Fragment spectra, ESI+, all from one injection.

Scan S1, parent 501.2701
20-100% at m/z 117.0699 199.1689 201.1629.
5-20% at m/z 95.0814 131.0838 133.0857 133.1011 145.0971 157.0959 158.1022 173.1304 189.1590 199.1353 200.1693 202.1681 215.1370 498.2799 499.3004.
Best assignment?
Tentative composition C25H41O10+. (p = 0.71). RT 3.6 min.
Peaks:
201.1629 C15H21+
199.1689 C12H23O2+
133.1011 C10H13+
133.0857 C6H13O3+
117.0699 C9H9+

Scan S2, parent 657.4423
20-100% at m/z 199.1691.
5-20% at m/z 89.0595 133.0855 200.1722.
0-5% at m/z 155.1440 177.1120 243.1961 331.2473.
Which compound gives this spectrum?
Tentatively CCCCCCCCCC(=O)OCCOCCOCCOCCOCCOCCOCCOCCOCCOCCOCCO or a related isomer (C32H64O13, [M+H]+). (p = 0.52). RT 3.7 min.
Structure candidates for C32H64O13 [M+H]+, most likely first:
CCCCCCCCCC(=O)OCCOCCOCCOCCOCCOCCOCCOCCOCCOCCOCCO, p=47%
other, p=53%
Peaks:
199.1691 C12H23O2+
177.1120 C8H17O4+
133.0855 C6H13O3+
89.0595 C4H9O2+

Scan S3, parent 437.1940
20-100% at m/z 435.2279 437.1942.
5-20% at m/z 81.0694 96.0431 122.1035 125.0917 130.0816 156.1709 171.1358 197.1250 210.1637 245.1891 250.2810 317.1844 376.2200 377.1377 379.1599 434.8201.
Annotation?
Tentative composition C24H30NaO6+. This scan alone may not settle the call. RT 3.6 min.

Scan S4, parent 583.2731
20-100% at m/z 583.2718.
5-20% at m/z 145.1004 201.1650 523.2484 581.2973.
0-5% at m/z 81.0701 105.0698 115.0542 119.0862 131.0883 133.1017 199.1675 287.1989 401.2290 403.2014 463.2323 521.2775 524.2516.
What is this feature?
Tentative composition C27H44NaO12+. This scan alone may not settle the call. RT 3.6 min.

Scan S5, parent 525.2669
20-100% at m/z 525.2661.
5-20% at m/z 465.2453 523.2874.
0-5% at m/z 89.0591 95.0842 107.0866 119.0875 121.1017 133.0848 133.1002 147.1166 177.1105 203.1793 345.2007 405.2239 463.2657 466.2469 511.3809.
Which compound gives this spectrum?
Losses from the precursor: C2H4O2 to 465.2453. Fragments with one fitting formula: 147.1166 C11H15+, 133.1002 C10H13+, 121.1017 C9H13+, 89.0591 C4H9O2+. RT 3.9 min.

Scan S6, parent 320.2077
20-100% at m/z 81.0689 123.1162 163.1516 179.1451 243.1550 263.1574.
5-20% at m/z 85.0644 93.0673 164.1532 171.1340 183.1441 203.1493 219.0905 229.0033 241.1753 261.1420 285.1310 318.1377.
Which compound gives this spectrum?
Tentative composition C15H30NO6+. This scan alone may not settle the call. Much of the strong signal is not assigned to this ion. RT 3.3 min.

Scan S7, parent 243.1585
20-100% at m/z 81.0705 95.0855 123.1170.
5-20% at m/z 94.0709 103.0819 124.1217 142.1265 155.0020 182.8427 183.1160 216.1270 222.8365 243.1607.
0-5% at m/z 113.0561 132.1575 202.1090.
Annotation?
Likely formula C13H22O4 ([M+H]+, ion C13H23O4+). This scan alone may not settle the call. (p = 0.88). RT 3.3 min.
Peaks:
243.1607 C13H23O4+ (precursor)
123.1170 C9H15+
95.0855 C7H11+
81.0705 C6H9+

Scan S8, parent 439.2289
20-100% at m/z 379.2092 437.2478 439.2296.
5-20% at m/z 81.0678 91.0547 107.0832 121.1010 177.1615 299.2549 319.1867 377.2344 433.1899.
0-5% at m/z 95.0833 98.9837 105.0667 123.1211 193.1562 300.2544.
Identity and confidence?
Tentative composition C21H36NaO8+. (p = 0.51). RT 3.9 min.
Peaks:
439.2296 C21H36NaO8+ (precursor)
379.2092 C19H32NaO6+ (loss of C2H4O2)
319.1867 C17H28NaO4+
193.1562 C11H22NaO+
121.1010 C9H13+
91.0547 C7H7+

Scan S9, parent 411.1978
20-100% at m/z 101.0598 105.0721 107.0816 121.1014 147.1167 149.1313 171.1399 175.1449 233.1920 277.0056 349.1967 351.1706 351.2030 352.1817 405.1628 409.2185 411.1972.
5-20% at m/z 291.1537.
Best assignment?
Tentative composition C19H32NaO8+. This scan alone may not settle the call. RT 3.5 min.

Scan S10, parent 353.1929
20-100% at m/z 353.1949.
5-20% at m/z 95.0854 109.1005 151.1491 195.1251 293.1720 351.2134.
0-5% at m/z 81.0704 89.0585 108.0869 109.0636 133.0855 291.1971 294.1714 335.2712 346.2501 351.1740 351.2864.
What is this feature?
Tentative composition C17H30NaO6+. This scan alone may not settle the call. RT 4.0 min.

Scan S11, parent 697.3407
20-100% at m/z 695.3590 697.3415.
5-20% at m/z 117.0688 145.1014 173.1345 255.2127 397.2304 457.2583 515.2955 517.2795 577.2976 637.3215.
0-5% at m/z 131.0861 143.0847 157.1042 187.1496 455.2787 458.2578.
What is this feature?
Losses from the precursor: C2H4O2 to 637.3215, C6H12O6 to 517.2795. Fragments with one fitting formula: 145.1014 C11H13+, 143.0847 C11H11+, 131.0861 C10H11+, 117.0688 C9H9+. RT 4.0 min.

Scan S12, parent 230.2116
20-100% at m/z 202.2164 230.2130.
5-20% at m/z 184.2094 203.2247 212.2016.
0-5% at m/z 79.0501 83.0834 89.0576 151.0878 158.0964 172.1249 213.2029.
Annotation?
Losses from the precursor: H2O to 212.2016, CO to 202.2164. Formula candidates: C13H28NO2+ (score 0.93, explains 40%). If right, neutral C13H27NO2, [M+H]+. If C13H28NO2+: assigned ions: 212.2016 C13H26NO+, 202.2164 C12H28NO+. RT 3.6 min.

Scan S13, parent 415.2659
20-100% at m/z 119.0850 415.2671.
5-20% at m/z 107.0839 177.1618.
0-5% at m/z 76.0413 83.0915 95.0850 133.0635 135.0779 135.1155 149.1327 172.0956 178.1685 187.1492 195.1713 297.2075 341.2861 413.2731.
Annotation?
Fragments with one fitting formula: 149.1327 C11H17+, 119.0850 C9H11+, 95.0850 C7H11+. RT 3.8 min.

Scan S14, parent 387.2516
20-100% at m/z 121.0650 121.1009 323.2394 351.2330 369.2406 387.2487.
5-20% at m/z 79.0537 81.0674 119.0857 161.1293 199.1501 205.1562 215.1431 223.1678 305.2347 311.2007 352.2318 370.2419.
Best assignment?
Tentative composition C24H35O4+. (p = 0.59). RT 3.3 min.
Structure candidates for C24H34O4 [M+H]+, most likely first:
3,12-Dioxochol-4-en-24-oic Acid, CC(CCC(=O)O)C1CCC2C3CCC4=CC(=O)CCC4(C)C3CC(=O)C12C, p=15%
7,12-Dioxochol-5-en-24-oic Acid, CC(CCC(=O)O)C1CCC2C3C(=O)C=C4CCCCC4(C)C3CC(=O)C12C, p=9%
other, p=76%
Peaks:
387.2487 C24H35O4+ (precursor)
369.2406 C24H33O3+ (loss of H2O)
351.2330 C24H31O2+ (loss of 2 H2O)
311.2007 C21H27O2+ (loss of C3H8O2)
223.1678 C14H23O2+
215.1431 C15H19O+
121.1009 C9H13+
121.0650 C8H9O+
119.0857 C9H11+
79.0537 C6H7+

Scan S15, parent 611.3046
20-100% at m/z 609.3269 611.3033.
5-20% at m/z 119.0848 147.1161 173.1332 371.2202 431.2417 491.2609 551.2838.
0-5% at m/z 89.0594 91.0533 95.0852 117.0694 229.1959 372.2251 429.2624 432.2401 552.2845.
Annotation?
Losses from the precursor: C2H4O2 to 551.2838, C6H12O6 to 431.2417. Fragments with one fitting formula: 173.1332 C13H17+, 147.1161 C11H15+, 119.0848 C9H11+, 117.0694 C9H9+, 95.0852 C7H11+, 91.0533 C7H7+, 89.0594 C4H9O2+. Commonly read as 91.0533 (benzyl or tropylium), though other structures fit. RT 3.9 min.

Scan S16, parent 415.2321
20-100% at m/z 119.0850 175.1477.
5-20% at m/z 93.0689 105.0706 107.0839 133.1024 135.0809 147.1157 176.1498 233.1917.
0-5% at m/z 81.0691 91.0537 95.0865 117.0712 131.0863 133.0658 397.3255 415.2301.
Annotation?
Likely formula C21H34O8 ([M+H]+, ion C21H35O8+). (p = 0.88). RT 3.5 min.
Structure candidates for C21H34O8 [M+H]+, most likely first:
CC(=O)OC(C)C=CC1=C(C)CC(OC2OC(CO)C(O)C(O)C2O)CC1(C)C (in silico), p=11%
other, p=89%
Peaks:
415.2301 C21H35O8+ (precursor)
175.1477 C13H19+
147.1157 C11H15+
135.0809 C9H11O+
119.0850 C9H11+
105.0706 C8H9+
93.0689 C7H9+
81.0691 C6H9+

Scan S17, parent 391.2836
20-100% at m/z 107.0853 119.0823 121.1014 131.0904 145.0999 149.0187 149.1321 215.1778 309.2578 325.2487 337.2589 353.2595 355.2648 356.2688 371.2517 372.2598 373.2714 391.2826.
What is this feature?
Composition C24H39O4+; not identified further. Much of the strong signal is not assigned to this ion. RT 3.5 min.

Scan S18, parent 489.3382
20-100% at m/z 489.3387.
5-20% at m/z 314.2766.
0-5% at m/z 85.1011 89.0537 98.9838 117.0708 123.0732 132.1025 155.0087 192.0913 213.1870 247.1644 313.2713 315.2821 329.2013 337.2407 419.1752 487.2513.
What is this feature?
Tentative composition C24H50NaO8+. This ion alone may not settle the call. RT 3.9 min.

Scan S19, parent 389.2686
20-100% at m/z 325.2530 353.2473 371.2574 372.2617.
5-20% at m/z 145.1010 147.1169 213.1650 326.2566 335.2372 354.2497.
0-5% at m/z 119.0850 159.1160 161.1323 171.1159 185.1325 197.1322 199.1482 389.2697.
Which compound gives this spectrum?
Tentatively 3,12-Diketocholanic acid, CC(CCC(=O)O)C1CCC2C3CCC4CC(=O)CCC4(C)C3CC(=O)C12C or a related isomer (C24H36O4, [M+H]+). (p = 0.51). RT 3.5 min.
Structure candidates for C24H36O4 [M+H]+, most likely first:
3,12-Diketocholanic acid, CC(CCC(=O)O)C1CCC2C3CCC4CC(=O)CCC4(C)C3CC(=O)C12C, p=32%
7,12-Dioxo-5beta-cholan-24-oic acid, CC(CCC(=O)O)C1CCC2C3C(=O)CC4CCCCC4(C)C3CC(=O)C12C, p=5%
other, p=63%
Peaks:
389.2697 C24H37O4+ (precursor)
371.2574 C24H35O3+ (loss of H2O)
353.2473 C24H33O2+ (loss of 2 H2O)
335.2372 C24H31O+ (loss of 3 H2O)
325.2530 C23H33O+ (loss of CH2O2 + H2O)
171.1159 C13H15+
159.1160 C12H15+
147.1169 C11H15+
145.1010 C11H13+
119.0850 C9H11+

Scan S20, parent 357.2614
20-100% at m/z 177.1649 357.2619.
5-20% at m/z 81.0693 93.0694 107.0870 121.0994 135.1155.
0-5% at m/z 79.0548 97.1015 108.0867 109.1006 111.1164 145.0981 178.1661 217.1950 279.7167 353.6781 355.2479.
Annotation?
Composition C18H38NaO5+; not identified further. This ion alone may not settle the call. RT 4.0 min.

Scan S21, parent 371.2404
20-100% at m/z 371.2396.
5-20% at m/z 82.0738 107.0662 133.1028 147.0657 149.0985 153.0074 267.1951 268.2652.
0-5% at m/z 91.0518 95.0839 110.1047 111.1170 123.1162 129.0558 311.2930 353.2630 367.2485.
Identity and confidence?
Fragments with one fitting formula: 123.1162 C9H15+, 111.1170 C8H15+. RT 3.8 min.

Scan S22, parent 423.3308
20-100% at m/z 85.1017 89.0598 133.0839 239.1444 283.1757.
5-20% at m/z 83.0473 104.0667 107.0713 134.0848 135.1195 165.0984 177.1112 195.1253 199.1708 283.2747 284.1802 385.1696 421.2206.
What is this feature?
Tentative composition C22H47O7+. This scan alone may not settle the call. (p = 0.70). RT 3.9 min.
Structure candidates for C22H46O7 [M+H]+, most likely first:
CCCCCCCCCCOCCOCCOCCOCCOCCOCCO, p=25%
OCCCCCCCCCCCCOCCOCCOCCOCCOCCO, p=5%
other, p=70%
Peaks:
283.1757 C12H27O7+
177.1112 C8H17O4+
89.0598 C4H9O2+
85.1017 C6H13+

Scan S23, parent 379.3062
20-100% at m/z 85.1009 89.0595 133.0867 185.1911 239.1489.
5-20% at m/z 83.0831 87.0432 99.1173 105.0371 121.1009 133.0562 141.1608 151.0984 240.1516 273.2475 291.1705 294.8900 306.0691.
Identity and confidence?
Likely formula C20H42O6 ([M+H]+, ion C20H43O6+). This scan alone may not settle the call. (p = 0.71). RT 4.0 min.
Structure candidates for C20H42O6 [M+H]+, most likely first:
2-[2-[2-[2-(2-decoxyethoxy)ethoxy]ethoxy]ethoxy]ethanol, CCCCCCCCCCOCCOCCOCCOCCOCCO, p=28%
CC(C)CCCCCCCOCCOCCOCCOCCOCCO, p=6%
CCCCCCC(C)CCOCCOCCOCCOCCOCCO, p=4%
CCCCCCCC(C)COCCOCCOCCOCCOCCO, p=3%
other, p=59%
Peaks:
239.1489 C10H23O6+
121.1009 C9H13+
99.1173 C7H15+
89.0595 C4H9O2+
87.0432 C4H7O2+
85.1009 C6H13+

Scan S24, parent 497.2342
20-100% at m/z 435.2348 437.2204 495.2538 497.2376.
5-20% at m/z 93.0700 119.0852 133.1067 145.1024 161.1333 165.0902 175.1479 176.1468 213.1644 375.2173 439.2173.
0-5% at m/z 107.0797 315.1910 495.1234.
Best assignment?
Fragments with one fitting formula: 119.0852 C9H11+, 93.0700 C7H9+. RT 3.5 min.

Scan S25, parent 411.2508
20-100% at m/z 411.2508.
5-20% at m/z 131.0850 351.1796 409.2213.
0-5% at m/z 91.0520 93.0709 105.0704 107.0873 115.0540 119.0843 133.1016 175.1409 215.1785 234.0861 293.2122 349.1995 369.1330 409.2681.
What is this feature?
Tentative composition C24H36NaO4+. RT 3.5 min.

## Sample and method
Organism or sample type: Homo sapiens
Acquired on: maXis
Method: maXis QTOF LC-MS
Dataset: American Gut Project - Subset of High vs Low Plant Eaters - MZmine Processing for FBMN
